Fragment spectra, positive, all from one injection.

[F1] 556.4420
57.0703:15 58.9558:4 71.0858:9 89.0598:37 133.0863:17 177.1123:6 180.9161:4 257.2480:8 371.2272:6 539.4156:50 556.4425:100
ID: Tentatively Octaethylene glycol monododecyl ether, CCCCCCCCCCCCOCCOCCOCCOCCOCCOCCOCCOCCO or a related isomer (C28H58O9, [M+NH4]+). Class: Organooxygen compounds. RT = 19.5 min.
Candidates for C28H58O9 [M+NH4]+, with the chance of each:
- Octaethylene glycol monododecyl ether, CCCCCCCCCCCCOCCOCCOCCOCCOCCOCCOCCOCCO 64%
- CC(C)CC(C)CC(CC(C)C)OCCOCCOCCOCCOCCOCCOCCOCCO 3%
- something else 33%
Annotated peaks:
- 57.0703: C4H9+
- 71.0858: C5H11+
- 89.0598: C4H9O2+
- 133.0863: C6H13O3+
- 177.1123: C8H17O4+
- 257.2480: C16H33O2+
- 371.2272: C16H35O9+
- 539.4156: C28H59O9+
- 556.4425: precursor

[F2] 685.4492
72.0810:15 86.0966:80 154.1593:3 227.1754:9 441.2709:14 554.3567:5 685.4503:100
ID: By mass alone: 86.0966 C5H12N+, 72.0810 C4H10N+. Possible markers: 86.0966 (leucine or isoleucine immonium). RT = 16.6 min

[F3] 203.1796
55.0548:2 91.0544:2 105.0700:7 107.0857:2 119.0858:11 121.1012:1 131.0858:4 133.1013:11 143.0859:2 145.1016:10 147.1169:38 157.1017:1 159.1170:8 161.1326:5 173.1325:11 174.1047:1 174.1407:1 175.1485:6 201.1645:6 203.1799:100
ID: [M+H-H2O]+ of C15H24O; best candidate, uncertain: 2,6-di-tert-butyl-4-methylphenol, Cc1cc(C(C)(C)C)c(O)c(C(C)(C)C)c1. RT = 18.2 min.
Candidates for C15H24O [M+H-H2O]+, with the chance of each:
- 2,6-di-tert-butyl-4-methylphenol, Cc1cc(C(C)(C)C)c(O)c(C(C)(C)C)c1 57%
- something else 43%
Annotated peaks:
- 55.0548: C4H7+
- 91.0544: C7H7+
- 105.0700: C8H9+
- 107.0857: C8H11+
- 119.0858: C9H11+
- 131.0858: C10H11+
- 133.1013: C10H13+
- 145.1016: C11H13+
- 147.1169: C11H15+
- 159.1170: C12H15+
- 161.1326: C12H17+
- 173.1325: C13H17+
- 175.1485: C13H19+
- 203.1799: precursor

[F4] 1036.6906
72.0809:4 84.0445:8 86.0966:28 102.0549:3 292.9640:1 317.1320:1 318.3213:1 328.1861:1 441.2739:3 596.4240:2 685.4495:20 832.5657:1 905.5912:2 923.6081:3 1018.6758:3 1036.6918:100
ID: Tentatively CCCCCCCCCCCCC1CC(=O)NC(CCC(=O)O)C(=O)NC(CC(C)C)C(=O)NC(CC(C)C)C(=O)NC(C(C)C)C(=O)NC(CC(=O)O)C(=O)NC(CC(C)C)C(=O)NC(CC(C)C)C(=O)O1 or a related isomer (C53H93N7O13, [M+H]+). Class: Peptidomimetics. RT = 20.7 min.
Candidates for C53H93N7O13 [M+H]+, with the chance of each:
- Surfactin C, CC(C)CCCCCCCCCC1CC(O)=NC(CCC(=O)O)C(O)=NC(CC(C)C)C(O)=NC(CC(C)C)C(O)=NC(C(C)C)C(O)=NC(CC(=O)O)C(O)=NC(CC(C)C)C(O)=NC(CC(C)C)C(=O)O1 15%
- CC(C)CCCCCCCCCCC1OC(=O)C(CC(C)C)NC(=O)C(CC(C)C)NC(=O)C(CC(=O)O)NC(=O)C(C(C)C)NC(=O)C(CC(C)C)NC(=O)C(CC(C)C)NC(=O)C(CCC(=O)O)NC1=O 13%
- Pumilacidin B, CC(C)CCCCCCCCCC1CC(=O)NC(CCC(=O)O)C(=O)NC(CC(C)C)C(=O)NC(CC(C)C)C(=O)NC(CC(C)C)C(=O)NC(CC(=O)O)C(=O)NC(CC(C)C)C(=O)NC(C(C)C)C(=O)O1 4%
- CCCCCCCCCCCCC1CC(=O)NC(CCC(=O)O)C(=O)NC(CC(C)C)C(=O)NC(CC(C)C)C(=O)NC(C(C)C)C(=O)NC(CC(=O)O)C(=O)NC(CC(C)C)C(=O)NC(CC(C)C)C(=O)O1 4%
- CCC(C)CCCCCCCCC1CC(O)=NC(CCC(=O)O)C(O)=NC(CC(C)C)C(O)=NC(CC(C)C)C(O)=NC(C(C)C)C(O)=NC(CC(=O)O)C(O)=NC(CC(C)C)C(O)=NC(CC(C)C)C(=O)O1 3%
- something else 61%
Annotated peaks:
- 72.0809: C4H10N+
- 84.0445: C4H6NO+
- 86.0966: C5H12N+
- 102.0549: C4H8NO2+
- 596.4240: C27H58N5O9+
- 832.5657: C41H78N5O12+
- 923.6081: C47H83N6O12+
- 1036.6918: precursor

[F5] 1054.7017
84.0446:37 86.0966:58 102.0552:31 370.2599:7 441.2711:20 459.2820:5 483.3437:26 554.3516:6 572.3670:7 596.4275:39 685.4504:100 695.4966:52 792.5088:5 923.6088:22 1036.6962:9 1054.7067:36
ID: Tentatively CCC(C)CCCCCCCCC(O)CC(=O)NC(CCC(=O)O)C(=O)NC(CC(C)C)C(=O)NC(CC(C)C)C(=O)NC(C(=O)NC(CC(=O)O)C(=O)NC(CC(C)C)C(=O)NC(CC(C)C)C(=O)O)C(C)C or a related isomer (C53H95N7O14, [M+H]+). RT = 19.2 min.
Candidates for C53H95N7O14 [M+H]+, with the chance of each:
- Gageostatin B, CCC(C)CC(C)CCCCCC(O)CC(=O)NC(CCC(=O)O)C(=O)NC(CC(C)C)C(=O)NC(CC(C)C)C(=O)NC(C(=O)NC(CC(=O)O)C(=O)NC(CC(C)C)C(=O)NC(CC(C)C)C(=O)O)C(C)C 8%
- CCC(C)CCCCCCCCC(O)CC(=O)NC(CCC(=O)O)C(=O)NC(CC(C)C)C(=O)NC(CC(C)C)C(=O)NC(C(=O)NC(CC(=O)O)C(=O)NC(CC(C)C)C(=O)NC(CC(C)C)C(=O)O)C(C)C 7%
- something else 85%
Annotated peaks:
- 84.0446: C4H6NO+
- 86.0966: C5H12N+
- 102.0552: C4H8NO2+
- 596.4275: C32H58N3O7+
- 792.5088: C36H70N7O12+
- 1054.7067: precursor

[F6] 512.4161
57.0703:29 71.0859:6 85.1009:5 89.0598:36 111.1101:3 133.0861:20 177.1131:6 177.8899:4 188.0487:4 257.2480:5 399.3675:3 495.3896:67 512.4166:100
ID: Tentatively Dodecylheptaglycol, CCCCCCCCCCCCOCCOCCOCCOCCOCCOCCOCCO or a related isomer (C26H54O8, [M+NH4]+). Class: Organooxygen compounds. RT = 19.5 min.
Candidates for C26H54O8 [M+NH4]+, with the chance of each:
- Dodecylheptaglycol, CCCCCCCCCCCCOCCOCCOCCOCCOCCOCCOCCO 62%
- something else 38%
Annotated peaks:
- 57.0703: C4H9+
- 71.0859: C5H11+
- 85.1009: C6H13+
- 89.0598: C4H9O2+
- 133.0861: C6H13O3+
- 177.1131: C8H17O4+
- 257.2480: C16H33O2+
- 495.3896: C26H55O8+
- 512.4166: precursor

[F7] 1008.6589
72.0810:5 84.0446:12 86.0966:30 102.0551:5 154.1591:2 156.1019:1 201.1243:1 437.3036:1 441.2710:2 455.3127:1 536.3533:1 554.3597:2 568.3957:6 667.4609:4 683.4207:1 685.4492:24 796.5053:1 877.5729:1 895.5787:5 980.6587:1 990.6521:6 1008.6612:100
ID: Likely formula C51H89N7O13 ([M+H]+, ion C51H90N7O13+). Class: Peptidomimetics. RT = 19.6 min.
Candidates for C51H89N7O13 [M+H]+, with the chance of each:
- Surfactin A, CC(C)CCCCCCCC1CC(=O)NC(CCC(=O)O)C(=O)NC(CC(C)C)C(=O)NC(CC(C)C)C(=O)NC(C(C)C)C(=O)NC(CC(=O)O)C(=O)NC(CC(C)C)C(=O)NC(CC(C)C)C(=O)O1 9%
- CCC(C)C1NC(=O)C(CC(C)C)NC(=O)C(CC(=O)O)NC(=O)C(C(C)C)NC(=O)C(CC(C)C)NC(=O)C(CC(C)C)NC(=O)C(CCC(=O)O)NC(=O)CC(CCCCCCCC(C)C)OC1=O 5%
- CCC(C)CCCCCCC1CC(=O)NC(CCC(=O)O)C(=O)NC(CC(C)C)C(=O)NC(CC(C)C)C(=O)NC(C(C)C)C(=O)NC(CC(=O)O)C(=O)NC(CC(C)C)C(=O)NC(CC(C)C)C(=O)O1 4%
- something else 82%
Annotated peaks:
- 72.0810: C4H10N+
- 84.0446: C4H6NO+
- 86.0966: C5H12N+
- 102.0551: C4H8NO2+
- 154.1591: C10H20N+
- 156.1019: C8H14NO2+
- 201.1243: C9H17N2O3+
- 568.3957: C30H54N3O7+
- 667.4609: C30H63N6O10+
- 683.4207: C29H59N6O12+
- 990.6521: C51H88N7O12+
- 1008.6612: precursor

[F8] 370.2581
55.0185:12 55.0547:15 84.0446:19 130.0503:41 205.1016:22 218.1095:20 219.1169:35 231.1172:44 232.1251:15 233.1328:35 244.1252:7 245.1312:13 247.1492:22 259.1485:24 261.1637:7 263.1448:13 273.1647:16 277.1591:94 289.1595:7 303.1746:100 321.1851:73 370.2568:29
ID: By mass alone: 130.0503 C5H8NO3+, 84.0446 C4H6NO+, 55.0547 C4H7+. Possible markers: 84.0446 (glutamate or glutamine fragment). RT = 18.2 min

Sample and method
Species: Camellia sinensis
Instrument: Thermo Q-Exactive Focus
Sample metadata: material: dark tea leaves
Dataset: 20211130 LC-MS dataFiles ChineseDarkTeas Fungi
Tags: Chinese dark teas, fungi
